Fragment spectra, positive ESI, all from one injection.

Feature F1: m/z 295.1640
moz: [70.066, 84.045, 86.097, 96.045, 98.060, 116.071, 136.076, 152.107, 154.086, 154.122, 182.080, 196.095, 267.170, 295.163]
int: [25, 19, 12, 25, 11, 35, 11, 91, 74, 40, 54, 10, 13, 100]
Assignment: Neutral losses: CO to 267.170. By mass alone: 154.122 C9H16NO+, 154.086 C8H12NO2+, 152.107 C9H14NO+, 136.076 C8H10NO+, 116.071 C5H10NO2+, 98.060 C5H8NO+, 96.045 C5H6NO+, 86.097 C5H12N+, 84.045 C4H6NO+. Possible markers: 84.045 (glutamate or glutamine fragment). Observed at 9.1 min.

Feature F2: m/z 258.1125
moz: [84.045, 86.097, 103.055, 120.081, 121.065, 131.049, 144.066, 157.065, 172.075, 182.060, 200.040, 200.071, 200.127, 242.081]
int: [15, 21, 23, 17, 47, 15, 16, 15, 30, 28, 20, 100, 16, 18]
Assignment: Ion C15H16NO3+, likely [M+H]+ of C15H15NO3; structure open. Observed at 9.1 min.
Peaks: 242.081 = C14H12NO3+ | 200.071 = C12H10NO2+ | 182.060 = C12H8NO+ | 172.075 = C11H10NO+ | 157.065 = C11H9O+ | 144.066 = C6H10NO3+ | 131.049 = C9H7O+ | 121.065 = C8H9O+ | 120.081 = C8H10N+ | 103.055 = C8H7+ | 84.045 = C4H6NO+

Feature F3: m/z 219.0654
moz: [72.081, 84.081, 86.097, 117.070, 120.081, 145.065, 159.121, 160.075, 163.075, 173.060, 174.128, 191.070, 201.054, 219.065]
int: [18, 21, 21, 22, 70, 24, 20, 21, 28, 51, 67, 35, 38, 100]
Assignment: Neutral losses: H2O to 201.054, CO to 191.070, CH2O2 to 173.060, C2H2O3 to 145.065. By mass alone: 145.065 C10H9O+, 117.070 C9H9+, 86.097 C5H12N+, 84.081 C5H10N+, 72.081 C4H10N+. Possible markers: 86.097 (leucine or isoleucine immonium), 84.081 (lysine or pipecolate immonium). Observed at 9.1 min.

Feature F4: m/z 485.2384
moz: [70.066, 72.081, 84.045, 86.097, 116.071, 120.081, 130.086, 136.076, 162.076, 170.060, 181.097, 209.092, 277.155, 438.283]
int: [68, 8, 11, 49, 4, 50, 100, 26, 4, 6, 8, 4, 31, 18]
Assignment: Ion C25H33N4O6+, likely [M+H]+ of C25H32N4O6; structure open. Observed at 9.1 min.
Peaks: 277.155 = C15H21N2O3+ | 209.092 = C10H13N2O3+ | 181.097 = C9H13N2O2+ | 170.060 = C11H8NO+ | 136.076 = C8H10NO+ | 130.086 = C6H12NO2+ | 120.081 = C8H10N+ | 116.071 = C5H10NO2+ | 86.097 = C5H12N+ | 84.045 = C4H6NO+ | 72.081 = C4H10N+ | 70.066 = C4H8N+
Candidates for C25H32N4O6 [M+H]+, with the chance of each: COC(=O)C1CCCN1C(=O)C(Cc1ccccc1)NC(=O)C1CCCN1C(=O)C1CCC(=O)N1 (in silico), p=0.18 | none of these, p=0.82

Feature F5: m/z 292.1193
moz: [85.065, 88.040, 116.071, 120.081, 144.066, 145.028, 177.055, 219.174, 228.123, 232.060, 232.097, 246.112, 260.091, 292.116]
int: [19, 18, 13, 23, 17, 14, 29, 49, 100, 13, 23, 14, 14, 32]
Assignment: By mass alone: 144.066 C6H10NO3+, 120.081 C8H10N+, 116.071 C5H10NO2+, 88.040 C3H6NO2+, 85.065 C5H9O+. Possible markers: 120.081 (phenylalanine immonium). Observed at 9.2 min.

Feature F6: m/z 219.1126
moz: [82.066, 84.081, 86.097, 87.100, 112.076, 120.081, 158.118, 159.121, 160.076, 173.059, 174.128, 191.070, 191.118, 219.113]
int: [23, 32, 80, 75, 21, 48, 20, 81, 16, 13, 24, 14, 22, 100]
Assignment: Ion formula probably C12H15N2O2+. Observed at 9.2 min.

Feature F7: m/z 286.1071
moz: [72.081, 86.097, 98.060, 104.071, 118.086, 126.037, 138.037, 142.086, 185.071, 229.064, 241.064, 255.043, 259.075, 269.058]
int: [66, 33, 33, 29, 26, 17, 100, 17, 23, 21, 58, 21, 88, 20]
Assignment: Ion formula probably C16H16NO4+. This scan alone may not settle the call. Some main peaks are unassigned, so the spectrum may be mixed. Observed at 9.2 min.

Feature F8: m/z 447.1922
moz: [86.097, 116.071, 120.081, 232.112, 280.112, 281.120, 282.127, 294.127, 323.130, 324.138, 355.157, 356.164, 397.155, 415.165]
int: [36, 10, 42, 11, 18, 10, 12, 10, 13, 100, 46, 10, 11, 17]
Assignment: Ranked ion formulas (unconfirmed): C26H27N2O5+ (85% of fragment height). By mass alone: 120.081 C8H10N+, 116.071 C5H10NO2+, 86.097 C5H12N+. Possible markers: 120.081 (phenylalanine immonium), 86.097 (leucine or isoleucine immonium). Observed at 9.2 min.

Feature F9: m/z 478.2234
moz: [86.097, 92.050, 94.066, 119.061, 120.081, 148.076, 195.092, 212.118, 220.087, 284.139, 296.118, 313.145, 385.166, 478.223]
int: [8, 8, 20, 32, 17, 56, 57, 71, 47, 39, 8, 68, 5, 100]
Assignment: Ion C29H28N5O2+, likely [M+H]+ of C29H27N5O2; structure open. Observed at 9.2 min.
Peaks: 478.223 = precursor | 385.166 = C23H21N4O2+ | 313.145 = C20H17N4+ | 296.118 = C20H14N3+ | 284.139 = C16H18N3O2+ | 220.087 = C14H10N3+ | 212.118 = C13H14N3+ | 195.092 = C13H11N2+ | 148.076 = C9H10NO+ | 120.081 = C8H10N+ | 119.061 = C7H7N2+ | 94.066 = C6H8N+ | 92.050 = C6H6N+ | 86.097 = C5H12N+

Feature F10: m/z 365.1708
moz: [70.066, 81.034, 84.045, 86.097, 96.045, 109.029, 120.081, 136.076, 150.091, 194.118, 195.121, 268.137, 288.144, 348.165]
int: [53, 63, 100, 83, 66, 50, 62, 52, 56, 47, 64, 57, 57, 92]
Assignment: Ion formula probably C18H25N2O6+. Observed at 9.3 min.
Peaks: 194.118 = C11H16NO2+ | 150.091 = C9H12NO+ | 136.076 = C8H10NO+ | 120.081 = C8H10N+ | 109.029 = C6H5O2+ | 96.045 = C5H6NO+ | 86.097 = C5H12N+ | 84.045 = C4H6NO+ | 81.034 = C5H5O+ | 70.066 = C4H8N+

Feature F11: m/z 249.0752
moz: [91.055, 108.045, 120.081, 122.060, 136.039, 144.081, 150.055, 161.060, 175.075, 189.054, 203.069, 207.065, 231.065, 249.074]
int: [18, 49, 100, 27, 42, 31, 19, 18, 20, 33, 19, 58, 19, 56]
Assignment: Neutral losses: C2H2O to 207.065, CH2O2 to 203.069, C2H4O2 to 189.054, C2H2O3 to 175.075. By mass alone: 144.081 C10H10N+, 108.045 C6H6NO+, 91.055 C7H7+. Possible markers: 91.055 (benzyl or tropylium). Observed at 9.3 min.

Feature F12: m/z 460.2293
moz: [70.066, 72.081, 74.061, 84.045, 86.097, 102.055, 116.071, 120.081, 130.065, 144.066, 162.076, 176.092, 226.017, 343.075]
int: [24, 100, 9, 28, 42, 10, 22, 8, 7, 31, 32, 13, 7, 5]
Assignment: By mass alone: 162.076 C6H12NO4+, 144.066 C6H10NO3+, 130.065 C9H8N+, 120.081 C8H10N+, 116.071 C5H10NO2+, 102.055 C4H8NO2+, 86.097 C5H12N+, 84.045 C4H6NO+. Possible markers: 86.097 (leucine or isoleucine immonium), 84.045 (glutamate or glutamine fragment). Observed at 9.3 min.

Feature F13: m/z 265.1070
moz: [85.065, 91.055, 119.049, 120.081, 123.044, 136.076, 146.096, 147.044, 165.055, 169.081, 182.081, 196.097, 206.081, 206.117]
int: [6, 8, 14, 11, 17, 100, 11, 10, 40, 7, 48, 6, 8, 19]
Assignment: Neutral losses: C6H10O4 to 119.049. By mass alone: 146.096 C10H12N+, 136.076 C8H10NO+, 123.044 C7H7O2+, 120.081 C8H10N+, 91.055 C7H7+, 85.065 C5H9O+. Possible markers: 136.076 (tyrosine immonium). Observed at 9.3 min.

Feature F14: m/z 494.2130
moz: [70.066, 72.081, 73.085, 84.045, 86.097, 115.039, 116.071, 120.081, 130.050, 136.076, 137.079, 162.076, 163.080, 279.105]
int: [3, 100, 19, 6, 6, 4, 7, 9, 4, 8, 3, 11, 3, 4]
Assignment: By mass alone: 162.076 C6H12NO4+, 136.076 C8H10NO+, 120.081 C8H10N+, 116.071 C5H10NO2+, 86.097 C5H12N+, 84.045 C4H6NO+. Observed at 9.4 min.

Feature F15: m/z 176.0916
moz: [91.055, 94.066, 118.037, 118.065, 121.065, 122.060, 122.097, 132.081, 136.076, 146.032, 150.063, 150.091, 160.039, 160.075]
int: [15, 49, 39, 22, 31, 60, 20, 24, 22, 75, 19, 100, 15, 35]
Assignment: Ion C7H14NO4+, likely [M+H]+ of C7H13NO4; structure open. Some main peaks are unassigned, so the spectrum may be mixed. Observed at 9.4 min.

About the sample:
Acquired on: Q Exactive
Sample: extract: methanol; run type: medium control
Data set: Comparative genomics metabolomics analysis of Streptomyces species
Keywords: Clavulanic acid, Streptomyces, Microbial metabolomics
